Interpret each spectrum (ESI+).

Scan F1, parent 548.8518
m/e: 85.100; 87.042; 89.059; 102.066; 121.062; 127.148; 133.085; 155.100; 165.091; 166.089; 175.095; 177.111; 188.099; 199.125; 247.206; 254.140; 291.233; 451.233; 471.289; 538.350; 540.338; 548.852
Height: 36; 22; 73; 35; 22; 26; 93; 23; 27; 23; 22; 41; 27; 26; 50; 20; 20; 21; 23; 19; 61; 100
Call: Fragments with one fitting formula: 127.148 C9H19+, 89.059 C4H9O2+. Commonly read as 89.059 (polyethylene glycol unit), though other structures fit. Retention 380 s.

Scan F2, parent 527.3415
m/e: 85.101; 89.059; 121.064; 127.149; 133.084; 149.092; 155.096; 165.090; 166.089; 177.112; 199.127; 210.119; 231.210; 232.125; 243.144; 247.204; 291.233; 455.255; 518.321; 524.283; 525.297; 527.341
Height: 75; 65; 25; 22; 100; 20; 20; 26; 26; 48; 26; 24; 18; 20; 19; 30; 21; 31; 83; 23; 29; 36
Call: Tentative composition C25H51O11+. This scan alone may not settle the call. Retention 380 s.

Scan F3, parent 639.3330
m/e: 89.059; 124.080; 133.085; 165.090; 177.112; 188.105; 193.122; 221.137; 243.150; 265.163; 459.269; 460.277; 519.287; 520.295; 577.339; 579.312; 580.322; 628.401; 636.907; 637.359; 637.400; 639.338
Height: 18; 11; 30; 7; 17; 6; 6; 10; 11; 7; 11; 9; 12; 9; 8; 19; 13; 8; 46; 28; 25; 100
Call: Tentative composition C31H52NaO12+. This scan alone may not settle the call. Retention 381 s.

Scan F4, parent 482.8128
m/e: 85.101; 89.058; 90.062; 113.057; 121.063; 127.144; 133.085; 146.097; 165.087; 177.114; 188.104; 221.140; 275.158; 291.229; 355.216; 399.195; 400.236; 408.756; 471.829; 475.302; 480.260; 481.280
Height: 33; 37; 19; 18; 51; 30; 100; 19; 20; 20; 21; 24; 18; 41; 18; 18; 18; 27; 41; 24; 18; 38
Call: Fragments with one fitting formula: 85.101 C6H13+. Retention 382 s.

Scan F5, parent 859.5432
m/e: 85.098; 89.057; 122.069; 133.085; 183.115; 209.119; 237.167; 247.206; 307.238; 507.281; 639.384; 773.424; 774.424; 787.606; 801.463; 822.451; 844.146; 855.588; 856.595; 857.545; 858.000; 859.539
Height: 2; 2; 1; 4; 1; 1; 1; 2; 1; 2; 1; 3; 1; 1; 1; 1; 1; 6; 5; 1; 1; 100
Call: Tentative composition C43H80NaO15+. This scan alone may not settle the call. Retention 382 s.

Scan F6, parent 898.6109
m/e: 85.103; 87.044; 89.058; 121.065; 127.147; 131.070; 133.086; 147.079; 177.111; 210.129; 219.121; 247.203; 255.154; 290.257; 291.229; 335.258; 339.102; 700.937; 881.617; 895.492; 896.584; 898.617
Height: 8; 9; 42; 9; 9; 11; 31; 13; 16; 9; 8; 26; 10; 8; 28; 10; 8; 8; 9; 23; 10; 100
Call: Fragments with one fitting formula: 127.147 C9H19+, 121.065 C8H9O+, 87.044 C4H7O2+. Retention 383 s.

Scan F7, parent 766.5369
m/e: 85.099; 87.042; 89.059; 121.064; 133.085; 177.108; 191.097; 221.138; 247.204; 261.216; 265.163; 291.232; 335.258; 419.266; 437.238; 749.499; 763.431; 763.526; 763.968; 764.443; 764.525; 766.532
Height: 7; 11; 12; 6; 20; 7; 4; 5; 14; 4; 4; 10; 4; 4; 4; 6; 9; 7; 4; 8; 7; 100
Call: Fragments with one fitting formula: 89.059 C4H9O2+. Commonly read as 89.059 (polyethylene glycol unit), though other structures fit. Retention 383 s.

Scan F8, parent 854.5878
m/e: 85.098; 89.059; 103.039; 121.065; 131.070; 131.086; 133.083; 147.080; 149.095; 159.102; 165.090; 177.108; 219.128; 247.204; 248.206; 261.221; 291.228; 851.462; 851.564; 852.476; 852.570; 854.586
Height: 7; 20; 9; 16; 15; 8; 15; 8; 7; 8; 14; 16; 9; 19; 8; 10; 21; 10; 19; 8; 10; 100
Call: Tentative composition C43H84NO15+. This scan alone may not settle the call. Retention 383 s.

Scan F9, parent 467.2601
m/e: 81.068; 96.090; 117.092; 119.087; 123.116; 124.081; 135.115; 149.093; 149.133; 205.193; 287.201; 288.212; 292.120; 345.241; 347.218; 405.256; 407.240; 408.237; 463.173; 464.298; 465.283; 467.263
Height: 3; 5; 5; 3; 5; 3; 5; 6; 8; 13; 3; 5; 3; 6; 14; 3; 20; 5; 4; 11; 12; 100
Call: Ion formula C23H40NaO8+; adduct and structure open. This scan alone may not settle the call. Retention 384 s.

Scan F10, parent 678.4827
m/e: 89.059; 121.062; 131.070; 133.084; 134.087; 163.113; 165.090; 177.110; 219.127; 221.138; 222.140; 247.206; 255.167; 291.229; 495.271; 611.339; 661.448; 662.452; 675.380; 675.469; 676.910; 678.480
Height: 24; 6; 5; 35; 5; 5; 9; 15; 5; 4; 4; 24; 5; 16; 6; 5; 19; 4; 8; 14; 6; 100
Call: Ion formula C35H68NO11+; adduct and structure open. This scan alone may not settle the call. Retention 385 s.

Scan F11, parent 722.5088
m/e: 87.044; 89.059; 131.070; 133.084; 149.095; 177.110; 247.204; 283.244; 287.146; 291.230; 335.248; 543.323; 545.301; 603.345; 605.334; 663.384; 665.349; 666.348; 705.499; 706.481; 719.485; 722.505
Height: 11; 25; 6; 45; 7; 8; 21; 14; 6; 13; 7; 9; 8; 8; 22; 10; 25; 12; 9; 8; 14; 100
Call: Ion formula C37H72NO12+; adduct and structure open. This scan alone may not settle the call. Retention 385 s.

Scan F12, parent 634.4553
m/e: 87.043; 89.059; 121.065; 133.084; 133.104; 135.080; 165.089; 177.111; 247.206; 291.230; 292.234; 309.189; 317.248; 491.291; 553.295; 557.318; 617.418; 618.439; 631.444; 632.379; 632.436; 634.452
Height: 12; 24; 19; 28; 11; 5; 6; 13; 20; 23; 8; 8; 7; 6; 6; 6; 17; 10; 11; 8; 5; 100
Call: Tentative composition C33H64NO10+. Retention 386 s.

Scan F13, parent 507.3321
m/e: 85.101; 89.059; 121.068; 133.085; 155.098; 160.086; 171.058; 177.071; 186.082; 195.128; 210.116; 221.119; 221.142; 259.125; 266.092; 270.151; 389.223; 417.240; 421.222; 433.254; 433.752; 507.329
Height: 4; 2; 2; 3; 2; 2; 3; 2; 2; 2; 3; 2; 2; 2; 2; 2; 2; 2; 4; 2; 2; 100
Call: Tentative composition C27H48NaO7+. This scan alone may not settle the call. Retention 386 s.

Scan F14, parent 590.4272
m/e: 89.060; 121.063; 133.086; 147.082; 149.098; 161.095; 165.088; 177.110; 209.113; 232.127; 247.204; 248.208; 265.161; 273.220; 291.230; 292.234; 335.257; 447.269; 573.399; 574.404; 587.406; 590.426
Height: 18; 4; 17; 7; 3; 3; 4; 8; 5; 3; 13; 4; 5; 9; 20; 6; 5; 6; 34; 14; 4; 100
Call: Ion C31H60NO9+, likely [M+NH4]+ of C31H56O9; structure open. Confidence 0.75. Retention 386 s.
Possible structures for C31H56O9 [M+NH4]+ (probability): CCCCCCC(C)(C)c1ccc(OCCOCCOCCOCCOCCOCCOCCOCCO)cc1 (0.19); CCCCCCCCCc1ccc(OCCOCCOCCOCCOCCOCCOCCOCCO)cc1 (0.18); not listed (0.63)
Peak formulas, by exact mass: m/z 161.095 C11H13O+; m/z 247.204 C17H27O+; m/z 273.220 C19H29O+; m/z 291.230 C19H31O2+; m/z 573.399 C31H57O9+ (NH3 lost); m/z 590.426 C31H60NO9+ (precursor)

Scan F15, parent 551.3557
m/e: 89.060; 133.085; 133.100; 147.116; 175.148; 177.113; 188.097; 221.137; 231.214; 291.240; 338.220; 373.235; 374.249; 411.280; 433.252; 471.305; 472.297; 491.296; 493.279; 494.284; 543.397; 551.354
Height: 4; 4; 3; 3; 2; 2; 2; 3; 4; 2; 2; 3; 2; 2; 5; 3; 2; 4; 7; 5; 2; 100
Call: Ion C29H52NaO8+, likely [M+Na]+ of C29H52O8; structure open. This ion alone may not settle the call. Confidence 0.86. Retention 387 s.
Peak formulas, by exact mass: m/z 133.100 C10H13+; m/z 147.116 C11H15+; m/z 175.148 C13H19+; m/z 373.235 C21H34NaO4+; m/z 491.296 C26H44NaO7+ (C3H8O lost); m/z 493.279 C25H42NaO8+ (C4H10 lost); m/z 494.284 C25H43NaO8+•; m/z 551.354 C29H52NaO8+ (precursor)

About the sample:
Organism: Homo sapiens
Acquired on: maXis
Study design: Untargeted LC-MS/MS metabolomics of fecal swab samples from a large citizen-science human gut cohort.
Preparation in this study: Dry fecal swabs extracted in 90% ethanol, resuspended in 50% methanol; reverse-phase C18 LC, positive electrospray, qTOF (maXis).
Clinical group: healthy
Extract: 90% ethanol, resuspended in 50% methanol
Material: feces
Project: AmericanGut3K dataset
Tags: Fecal
